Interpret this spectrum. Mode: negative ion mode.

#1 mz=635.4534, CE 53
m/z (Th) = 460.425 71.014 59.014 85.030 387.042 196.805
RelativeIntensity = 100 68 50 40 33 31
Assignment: Tentative composition C37H63O8-. This scan alone may not settle the call. Retention 153 s.

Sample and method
Organism or sample type: Rattus norvegicus
MS platform: Thermo Q Exactive Orbitrap
Preparation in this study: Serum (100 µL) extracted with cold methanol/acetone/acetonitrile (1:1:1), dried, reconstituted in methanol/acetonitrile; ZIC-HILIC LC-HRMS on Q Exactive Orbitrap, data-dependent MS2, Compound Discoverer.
This injection: treatment: vehicle (saline); health: control (group housed); time: 3 weeks treatment; material: serum; chromatography: HILIC; SeQuant ZIC-HILIC (150 x 2.1mm,5um)
Project: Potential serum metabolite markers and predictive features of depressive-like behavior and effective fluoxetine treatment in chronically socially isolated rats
